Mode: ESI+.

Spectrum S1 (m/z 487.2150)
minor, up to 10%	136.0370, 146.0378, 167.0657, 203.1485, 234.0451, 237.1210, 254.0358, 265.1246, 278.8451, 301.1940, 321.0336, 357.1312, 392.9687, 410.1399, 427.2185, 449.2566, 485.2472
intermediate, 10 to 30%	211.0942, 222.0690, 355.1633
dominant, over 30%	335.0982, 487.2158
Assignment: Best ion formula, uncertain: C21H36NaO11+. Observed at 194 s.

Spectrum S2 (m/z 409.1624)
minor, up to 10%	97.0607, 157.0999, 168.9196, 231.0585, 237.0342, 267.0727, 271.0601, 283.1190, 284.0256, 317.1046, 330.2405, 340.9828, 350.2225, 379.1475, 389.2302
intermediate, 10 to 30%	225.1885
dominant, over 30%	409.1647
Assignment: Best ion formula, uncertain: C22H26NaO6+. Another ion of the same compound would help confirm this. Observed at 299 s.

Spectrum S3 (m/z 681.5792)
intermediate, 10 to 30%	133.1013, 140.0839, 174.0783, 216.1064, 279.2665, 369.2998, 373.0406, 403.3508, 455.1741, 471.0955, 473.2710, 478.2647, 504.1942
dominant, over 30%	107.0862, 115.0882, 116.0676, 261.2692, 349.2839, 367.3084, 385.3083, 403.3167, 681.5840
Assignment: Small ions: 133.1013 C10H13+, 107.0862 C8H11+. Observed at 353 s.

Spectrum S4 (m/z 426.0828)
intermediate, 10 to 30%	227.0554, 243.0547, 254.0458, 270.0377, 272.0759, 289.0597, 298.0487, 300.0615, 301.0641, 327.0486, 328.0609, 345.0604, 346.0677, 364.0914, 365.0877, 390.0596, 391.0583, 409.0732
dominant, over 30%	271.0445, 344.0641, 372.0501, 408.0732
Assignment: Neutral losses: H2O to 408.0732, 3 H2O to 372.0501. Observed at 174 s.

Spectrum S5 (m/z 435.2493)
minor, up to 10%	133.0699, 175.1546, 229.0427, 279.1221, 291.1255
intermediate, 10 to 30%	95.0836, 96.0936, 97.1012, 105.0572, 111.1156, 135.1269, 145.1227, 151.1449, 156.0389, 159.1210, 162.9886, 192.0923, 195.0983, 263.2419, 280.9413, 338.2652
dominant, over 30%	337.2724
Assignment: Neutral losses: H3PO4 to 337.2724. Small ions: 97.1012 C7H13+. Observed at 365 s.

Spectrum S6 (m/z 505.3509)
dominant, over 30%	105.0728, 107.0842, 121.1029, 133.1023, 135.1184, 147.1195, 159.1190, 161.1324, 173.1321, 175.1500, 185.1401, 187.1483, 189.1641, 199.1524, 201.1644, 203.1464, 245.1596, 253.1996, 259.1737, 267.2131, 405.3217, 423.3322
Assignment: Composition C30H49O6+; not identified further. Some main peaks are unassigned, so the spectrum may be mixed. Observed at 290 s.

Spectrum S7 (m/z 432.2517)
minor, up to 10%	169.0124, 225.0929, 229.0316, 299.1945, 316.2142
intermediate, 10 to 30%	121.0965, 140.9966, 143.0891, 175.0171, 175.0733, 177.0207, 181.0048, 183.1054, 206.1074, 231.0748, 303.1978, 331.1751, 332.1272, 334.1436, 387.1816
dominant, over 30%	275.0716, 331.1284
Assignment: Small ions: 121.0965 C4H13N2O2+. Observed at 320 s.

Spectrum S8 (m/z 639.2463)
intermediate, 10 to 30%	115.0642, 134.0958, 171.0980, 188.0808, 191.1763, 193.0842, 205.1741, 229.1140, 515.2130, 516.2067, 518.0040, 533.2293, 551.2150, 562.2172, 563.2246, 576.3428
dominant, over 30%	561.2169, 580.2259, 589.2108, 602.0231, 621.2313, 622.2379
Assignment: Best ion formula, uncertain: C35H35N4O8+. Observed at 365 s.

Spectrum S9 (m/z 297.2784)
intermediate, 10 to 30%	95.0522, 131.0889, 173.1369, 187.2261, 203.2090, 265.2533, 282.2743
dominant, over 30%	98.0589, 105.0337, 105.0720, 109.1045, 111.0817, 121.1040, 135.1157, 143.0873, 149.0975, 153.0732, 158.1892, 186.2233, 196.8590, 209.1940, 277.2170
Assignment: Best ion formula, uncertain: C19H37O2+. Some main peaks are unassigned, so the spectrum may be mixed. Observed at 380 s.

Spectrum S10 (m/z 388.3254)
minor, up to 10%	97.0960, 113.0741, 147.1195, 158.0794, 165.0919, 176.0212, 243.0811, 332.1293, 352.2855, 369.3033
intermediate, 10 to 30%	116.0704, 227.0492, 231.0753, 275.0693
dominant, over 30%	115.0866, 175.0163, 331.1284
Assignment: Small ions: 116.0704 C5H10NO2+, 115.0866 C5H11N2O+. Observed at 320 s.

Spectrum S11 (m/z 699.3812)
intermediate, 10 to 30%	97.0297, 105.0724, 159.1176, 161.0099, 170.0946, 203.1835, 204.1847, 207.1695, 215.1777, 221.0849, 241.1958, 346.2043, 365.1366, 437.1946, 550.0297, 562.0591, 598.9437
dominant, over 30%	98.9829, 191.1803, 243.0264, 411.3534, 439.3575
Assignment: Small ions: 159.1176 C12H15+, 97.0297 C5H5O2+. Observed at 326 s.

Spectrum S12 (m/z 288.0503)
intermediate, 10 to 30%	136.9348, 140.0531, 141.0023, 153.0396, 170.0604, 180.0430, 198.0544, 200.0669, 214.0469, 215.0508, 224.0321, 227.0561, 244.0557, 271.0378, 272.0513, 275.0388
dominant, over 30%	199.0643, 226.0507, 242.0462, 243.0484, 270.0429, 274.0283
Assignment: Ion C14H10NO6+, likely [M+H]+ of C14H9NO6; structure open. Observed at 195 s.

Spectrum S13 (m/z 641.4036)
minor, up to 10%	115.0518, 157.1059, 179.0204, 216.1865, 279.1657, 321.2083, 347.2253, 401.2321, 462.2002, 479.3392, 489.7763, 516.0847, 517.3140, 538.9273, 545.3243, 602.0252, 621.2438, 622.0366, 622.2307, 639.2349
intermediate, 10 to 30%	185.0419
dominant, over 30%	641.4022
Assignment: Best ion formula, uncertain: C36H58NaO8+. This scan alone may not settle the call. Observed at 351 s.

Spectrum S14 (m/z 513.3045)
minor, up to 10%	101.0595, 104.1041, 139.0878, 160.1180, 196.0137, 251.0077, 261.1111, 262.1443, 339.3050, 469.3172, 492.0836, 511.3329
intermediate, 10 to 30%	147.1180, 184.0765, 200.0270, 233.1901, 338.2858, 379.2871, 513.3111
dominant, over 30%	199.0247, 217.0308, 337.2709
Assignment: Neutral losses: C6H8O6 to 337.2709. Small ions: 147.1180 C11H15+, 139.0878 C7H11N2O+. Observed at 380 s.

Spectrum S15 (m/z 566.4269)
minor, up to 10%	147.1257, 149.1291 [C6H17N2O2+], 175.1499, 227.1420, 228.2139, 267.2470, 295.2398 [C17H31N2O2+], 341.2598, 392.2024, 408.3168, 409.3328 [C25H45O4+], 412.2286, 425.3540 [C28H45N2O+], 429.1025, 437.2729, 477.6902, 495.7491
intermediate, 10 to 30%	200.1894, 228.1763 [C16H22N+]
dominant, over 30%	199.1811 [C11H23N2O+], 227.1759 [C12H23N2O2+], 340.2592 [C18H34N3O3+]
Assignment: [M+H]+ of C30H55N5O5; a weak lead is Viscumamide, CCC(C)C1NC(=O)C(CC(C)C)NC(=O)C(C(C)CC)NC(=O)C(CC(C)C)NC(=O)C(CC(C)C)NC1=O or something close to it. Observed at 373 s.
Candidates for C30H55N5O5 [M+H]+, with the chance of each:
- 19% CC(C)CC1NC(=O)C(CC(C)C)NC(=O)C(CC(C)C)NC(=O)C(CC(C)C)NC(=O)C(CC(C)C)NC1=O
- 13% Viscumamide, CCC(C)C1NC(=O)C(CC(C)C)NC(=O)C(C(C)CC)NC(=O)C(CC(C)C)NC(=O)C(CC(C)C)NC1=O
- 7% Clavatustide C, CCC(C)C1NC(=O)C(CC(C)C)NC(=O)C(CC(C)C)NC(=O)C(CC(C)C)NC(=O)C(C(C)CC)NC1=O
- 7% Cyclo-(L-Ile-Leu-Leu-Leu-Leu), CCC(C)C1NC(=O)C(CC(C)C)NC(=O)C(CC(C)C)NC(=O)C(CC(C)C)NC(=O)C(CC(C)C)NC1=O
- 54% not listed

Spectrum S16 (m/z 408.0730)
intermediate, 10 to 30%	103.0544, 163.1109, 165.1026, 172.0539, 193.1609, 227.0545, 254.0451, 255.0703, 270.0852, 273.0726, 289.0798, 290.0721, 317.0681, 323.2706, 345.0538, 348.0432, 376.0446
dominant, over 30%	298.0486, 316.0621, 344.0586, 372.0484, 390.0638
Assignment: Neutral losses: H2O to 390.0638, CH2O2 + H2O to 344.0586. Small ions: 103.0544 C8H7+. Observed at 174 s.

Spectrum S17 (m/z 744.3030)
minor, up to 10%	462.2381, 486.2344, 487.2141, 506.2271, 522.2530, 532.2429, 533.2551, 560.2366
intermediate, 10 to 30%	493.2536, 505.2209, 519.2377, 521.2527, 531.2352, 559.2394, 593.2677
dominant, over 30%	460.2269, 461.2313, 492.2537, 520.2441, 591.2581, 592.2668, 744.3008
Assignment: Tentative formulas, best first: C41H46NO12+, score 0.13; C38H50NO12S+, score 0.13. Observed at 389 s.

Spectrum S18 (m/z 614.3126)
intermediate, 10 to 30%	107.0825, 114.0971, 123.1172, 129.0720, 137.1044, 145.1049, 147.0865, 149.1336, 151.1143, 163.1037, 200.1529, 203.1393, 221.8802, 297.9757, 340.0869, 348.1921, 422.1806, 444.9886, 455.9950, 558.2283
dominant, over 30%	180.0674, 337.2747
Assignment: Small ions: 149.1336 C11H17+, 123.1172 C9H15+. Observed at 358 s.

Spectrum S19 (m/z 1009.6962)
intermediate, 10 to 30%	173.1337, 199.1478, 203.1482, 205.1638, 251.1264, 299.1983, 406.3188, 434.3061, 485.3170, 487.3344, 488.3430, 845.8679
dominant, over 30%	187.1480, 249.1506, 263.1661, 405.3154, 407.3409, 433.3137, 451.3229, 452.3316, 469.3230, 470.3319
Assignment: Small ions: 173.1337 C13H17+. Observed at 276 s.

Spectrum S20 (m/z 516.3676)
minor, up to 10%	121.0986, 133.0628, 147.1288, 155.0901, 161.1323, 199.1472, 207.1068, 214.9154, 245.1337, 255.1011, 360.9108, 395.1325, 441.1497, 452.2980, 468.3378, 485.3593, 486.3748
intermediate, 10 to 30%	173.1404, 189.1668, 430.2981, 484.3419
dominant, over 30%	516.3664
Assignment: Best ion formula, uncertain: C31H50NO5+. Observed at 233 s.

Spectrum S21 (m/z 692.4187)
minor, up to 10%	113.0565 [C4H10NaO2+], 141.0633 [C4H10N2NaO2+], 184.0719 [C7H10N3O3+], 247.1372 [C7H20N4NaO4+], 314.1366, 340.1387, 342.2020, 427.2100, 434.2594, 477.9990, 534.3316, 563.3660, 580.3431, 581.3522, 590.3450, 648.3688 [C31H53N4NaO9+•], 650.3992 [C32H57N3NaO9+ loss of CH2N2], 671.4161, 674.4196
intermediate, 10 to 30%	480.2676, 579.3414
dominant, over 30%	692.4162 [C33H59N5NaO9+ (precursor)]
Assignment: [M+Na]+ of C33H59N5O9; a weak lead is Stephensiolide I, CCCCCCCCCCCC(=O)NC1C(=O)NC(CO)C(=O)NC(CO)C(=O)NC(C(C)C)C(=O)NC(C(C)CC)C(=O)OC1C or something close to it. Likely class: Peptidomimetics. Another ion of the same compound would help confirm this. Observed at 388 s.

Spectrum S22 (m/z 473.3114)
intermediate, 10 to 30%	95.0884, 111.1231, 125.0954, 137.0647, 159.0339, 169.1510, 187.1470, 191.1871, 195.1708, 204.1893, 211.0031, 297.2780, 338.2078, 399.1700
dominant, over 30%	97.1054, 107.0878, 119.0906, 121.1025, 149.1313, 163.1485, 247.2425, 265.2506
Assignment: Best ion formula, uncertain: C25H45O8+. Observed at 380 s.

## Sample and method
Organism or sample type: Trachymyrmex septentrionalis fungus garden (with Leucoagaricus fungus)
MS platform: maXis
Health: healthy
Extract: dichloromethane-methanol 2:1
Latitude and longitude as deposited: 35.86 N, 78.76 W
Setting: North Carolina (colony collection site)
Material: fungus garden
Method: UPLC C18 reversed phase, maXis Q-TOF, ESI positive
Title: Fungus-growing T. septentrionalis Gardens Extracts LC-MS/MS
